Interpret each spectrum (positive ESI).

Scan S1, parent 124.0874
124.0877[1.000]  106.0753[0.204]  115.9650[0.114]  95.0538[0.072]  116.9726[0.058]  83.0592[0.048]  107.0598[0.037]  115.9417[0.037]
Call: Ion formula probably C6H10N3+. Eluted at 7.0 min.

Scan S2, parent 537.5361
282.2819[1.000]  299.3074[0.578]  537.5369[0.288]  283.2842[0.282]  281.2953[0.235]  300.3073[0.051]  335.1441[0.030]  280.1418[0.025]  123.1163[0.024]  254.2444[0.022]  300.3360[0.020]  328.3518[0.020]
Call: Composition C34H69N2O2+; not identified further. A better scan would help confirm this. Eluted at 7.5 min.

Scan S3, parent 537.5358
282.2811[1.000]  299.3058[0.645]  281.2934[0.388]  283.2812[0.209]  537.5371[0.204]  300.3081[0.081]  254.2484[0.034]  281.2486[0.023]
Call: Composition C34H69N2O2+; not identified further. A better scan would help confirm this. Eluted at 7.5 min.

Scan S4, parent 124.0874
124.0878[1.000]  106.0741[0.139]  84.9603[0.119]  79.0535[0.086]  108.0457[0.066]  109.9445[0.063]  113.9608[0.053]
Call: Ion formula probably C6H10N3+. A better scan would help confirm this. Eluted at 6.5 min.

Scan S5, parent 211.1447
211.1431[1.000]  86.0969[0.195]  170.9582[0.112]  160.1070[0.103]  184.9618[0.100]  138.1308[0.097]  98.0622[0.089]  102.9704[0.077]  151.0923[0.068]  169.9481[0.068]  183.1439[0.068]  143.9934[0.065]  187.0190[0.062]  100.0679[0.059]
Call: C11H19N2O2+; most likely C11H18N2O2 as [M+H]+. No structure assigned. Eluted at 5.6 min.

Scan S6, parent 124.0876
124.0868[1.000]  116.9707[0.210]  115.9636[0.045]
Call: Reads as inorganic or metal-containing ion. Eluted at 7.0 min.

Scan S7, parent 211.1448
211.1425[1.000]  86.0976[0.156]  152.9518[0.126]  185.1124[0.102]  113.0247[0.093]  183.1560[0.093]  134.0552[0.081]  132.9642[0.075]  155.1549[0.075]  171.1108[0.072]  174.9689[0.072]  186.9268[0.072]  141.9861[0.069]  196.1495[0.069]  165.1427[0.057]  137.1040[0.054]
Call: Composition C11H19N2O2+; not identified further. A better scan would help confirm this. Eluted at 5.8 min.

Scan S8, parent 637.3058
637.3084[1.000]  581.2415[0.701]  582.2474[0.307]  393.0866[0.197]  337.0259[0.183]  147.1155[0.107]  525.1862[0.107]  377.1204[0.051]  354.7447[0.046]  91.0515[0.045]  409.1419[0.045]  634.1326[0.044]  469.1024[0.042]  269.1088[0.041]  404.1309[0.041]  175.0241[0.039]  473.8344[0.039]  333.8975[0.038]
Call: Neutral losses: C4H8 to 581.2415. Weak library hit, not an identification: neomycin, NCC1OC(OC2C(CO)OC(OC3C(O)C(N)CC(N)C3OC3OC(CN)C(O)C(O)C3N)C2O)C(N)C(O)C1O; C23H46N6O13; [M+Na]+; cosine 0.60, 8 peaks. Eluted at 6.6 min.

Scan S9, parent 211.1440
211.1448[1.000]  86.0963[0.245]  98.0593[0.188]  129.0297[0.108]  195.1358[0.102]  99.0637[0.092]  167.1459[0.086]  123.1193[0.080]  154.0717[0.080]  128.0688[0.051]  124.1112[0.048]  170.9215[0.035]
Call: C11H19N2O2+; most likely C11H18N2O2 as [M+H]+. No structure assigned. Eluted at 6.3 min.

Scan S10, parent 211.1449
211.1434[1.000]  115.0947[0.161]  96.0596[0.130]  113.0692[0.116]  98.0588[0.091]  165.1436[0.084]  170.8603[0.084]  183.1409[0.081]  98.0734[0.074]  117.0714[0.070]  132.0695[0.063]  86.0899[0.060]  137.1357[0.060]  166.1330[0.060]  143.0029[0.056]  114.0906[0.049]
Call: Ion formula probably C11H19N2O2+. Eluted at 5.7 min.

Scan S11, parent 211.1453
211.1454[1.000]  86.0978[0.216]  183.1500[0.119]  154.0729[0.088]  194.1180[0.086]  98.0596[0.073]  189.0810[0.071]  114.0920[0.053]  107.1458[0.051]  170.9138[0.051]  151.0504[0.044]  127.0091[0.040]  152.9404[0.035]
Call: Neutral losses: NH3 to 194.1180, CO to 183.1500. Fragments with one fitting formula: 114.0920 C6H12NO+. Eluted at 6.0 min.

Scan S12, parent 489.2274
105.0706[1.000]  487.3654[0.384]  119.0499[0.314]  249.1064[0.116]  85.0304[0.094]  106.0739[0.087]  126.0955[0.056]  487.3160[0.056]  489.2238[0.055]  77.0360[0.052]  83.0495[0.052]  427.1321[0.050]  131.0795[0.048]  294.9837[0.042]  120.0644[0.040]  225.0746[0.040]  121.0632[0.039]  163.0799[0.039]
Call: Fragments with one fitting formula: 105.0706 C8H9+, 83.0495 C5H7O+. Eluted at 5.9 min.

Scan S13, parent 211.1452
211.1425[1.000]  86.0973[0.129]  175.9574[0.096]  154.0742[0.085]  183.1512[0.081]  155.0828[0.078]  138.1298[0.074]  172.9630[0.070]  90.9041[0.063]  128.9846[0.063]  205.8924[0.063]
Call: Ion formula probably C11H19N2O2+. Eluted at 5.4 min.

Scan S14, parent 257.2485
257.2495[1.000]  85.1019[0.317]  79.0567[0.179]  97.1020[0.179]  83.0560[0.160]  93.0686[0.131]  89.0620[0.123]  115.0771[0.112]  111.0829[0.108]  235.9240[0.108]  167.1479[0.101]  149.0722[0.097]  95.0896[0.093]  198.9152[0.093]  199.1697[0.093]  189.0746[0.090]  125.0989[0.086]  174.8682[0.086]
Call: Fragments with one fitting formula: 97.1020 C7H13+, 85.1019 C6H13+. Eluted at 6.7 min.

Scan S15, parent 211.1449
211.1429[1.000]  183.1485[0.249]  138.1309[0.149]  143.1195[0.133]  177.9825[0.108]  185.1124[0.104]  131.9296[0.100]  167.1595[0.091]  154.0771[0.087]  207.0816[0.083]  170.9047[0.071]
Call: Tentatively Cyclo(proline-leucine), CC(C)CC1NC(=O)C2CCCN2C1=O or a related isomer (C11H18N2O2, [M+H]+). Eluted at 5.8 min.

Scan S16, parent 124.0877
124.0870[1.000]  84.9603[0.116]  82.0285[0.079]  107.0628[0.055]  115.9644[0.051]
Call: Ion formula probably C6H10N3+. A better scan would help confirm this. Eluted at 5.9 min.

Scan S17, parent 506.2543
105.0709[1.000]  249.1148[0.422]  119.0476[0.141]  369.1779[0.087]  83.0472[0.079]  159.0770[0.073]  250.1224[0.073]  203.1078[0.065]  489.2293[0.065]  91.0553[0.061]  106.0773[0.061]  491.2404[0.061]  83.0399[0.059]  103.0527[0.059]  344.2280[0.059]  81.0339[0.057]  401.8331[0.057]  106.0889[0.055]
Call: Composition C30H36NO6+; not identified further. A better scan would help confirm this. Eluted at 5.9 min.

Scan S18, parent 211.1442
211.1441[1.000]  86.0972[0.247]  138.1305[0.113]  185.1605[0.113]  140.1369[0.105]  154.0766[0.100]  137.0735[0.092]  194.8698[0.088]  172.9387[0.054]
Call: C11H19N2O2+; most likely C11H18N2O2 as [M+H]+. No structure assigned. Eluted at 5.5 min.

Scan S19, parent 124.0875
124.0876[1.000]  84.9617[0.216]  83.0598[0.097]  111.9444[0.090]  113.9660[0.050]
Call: Ion formula probably C6H10N3+. A better scan would help confirm this. Eluted at 5.4 min.

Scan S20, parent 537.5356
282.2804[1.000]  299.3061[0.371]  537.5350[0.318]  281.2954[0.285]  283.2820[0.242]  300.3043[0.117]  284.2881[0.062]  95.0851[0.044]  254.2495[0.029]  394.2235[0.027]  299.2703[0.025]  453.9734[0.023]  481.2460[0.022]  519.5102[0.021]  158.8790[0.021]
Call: Tentatively N-[2-(hexadecanoylamino)ethyl]hexadecanamide, CCCCCCCCCCCCCCCC(=O)NCCNC(=O)CCCCCCCCCCCCCCC or a related isomer (C34H68N2O2, [M+H]+). Class: Fatty Acyls. A better scan would help confirm this. Eluted at 7.5 min.
Candidates for C34H68N2O2 [M+H]+, with the chance of each: 0.63 N-[2-(hexadecanoylamino)ethyl]hexadecanamide, CCCCCCCCCCCCCCCC(=O)NCCNC(=O)CCCCCCCCCCCCCCC | 0.37 not listed
Annotated peaks: 95.0851: C7H11+ | 281.2954: C18H37N2+ | 282.2804: C18H36NO+ | 299.3061: C18H39N2O+ | 537.5350: precursor

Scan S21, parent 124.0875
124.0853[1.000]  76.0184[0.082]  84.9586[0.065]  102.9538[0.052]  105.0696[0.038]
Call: Ion formula probably C6H10N3+. A better scan would help confirm this. Eluted at 6.5 min.

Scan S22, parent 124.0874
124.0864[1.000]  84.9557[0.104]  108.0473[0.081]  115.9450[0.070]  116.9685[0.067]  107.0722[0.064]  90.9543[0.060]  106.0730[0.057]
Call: Ion formula probably C6H10N3+. A better scan would help confirm this. Eluted at 6.5 min.

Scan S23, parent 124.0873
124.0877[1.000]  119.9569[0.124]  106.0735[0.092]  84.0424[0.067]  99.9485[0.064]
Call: Ion formula probably C6H10N3+. Eluted at 5.9 min.

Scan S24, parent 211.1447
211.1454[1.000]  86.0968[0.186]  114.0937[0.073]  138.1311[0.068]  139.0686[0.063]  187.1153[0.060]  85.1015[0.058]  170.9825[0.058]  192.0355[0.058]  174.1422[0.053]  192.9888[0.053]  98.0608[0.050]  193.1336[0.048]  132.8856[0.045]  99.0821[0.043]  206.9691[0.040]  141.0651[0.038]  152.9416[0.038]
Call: Neutral losses: H2O to 193.1336. Fragments with one fitting formula: 141.0651 C6H9N2O2+, 98.0608 C5H8NO+, 86.0968 C5H12N+, 85.1015 C6H13+. Commonly read as 86.0968 (leucine or isoleucine immonium), though other structures fit. Eluted at 5.5 min.

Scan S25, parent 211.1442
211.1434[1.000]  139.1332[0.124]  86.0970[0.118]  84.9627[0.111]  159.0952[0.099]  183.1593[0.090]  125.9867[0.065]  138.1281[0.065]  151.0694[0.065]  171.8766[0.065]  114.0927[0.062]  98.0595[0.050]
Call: Ion formula probably C11H19N2O2+. Eluted at 5.5 min.

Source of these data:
Species named by the depositors: Homo sapiens
Mass spectrometer: maXis
Preparation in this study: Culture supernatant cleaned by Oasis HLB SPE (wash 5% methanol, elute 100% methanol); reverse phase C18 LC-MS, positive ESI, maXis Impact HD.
Sample: extract: SPE, 100% methanol elution; setting: aerobic; method: C18 reverse phase, positive ESI, maXis Impact HD; strain: Porphyromonas uenonis UPII 60-3; material: culture supernatant; medium: brain heart infusion broth
Project: HMP cultures full set
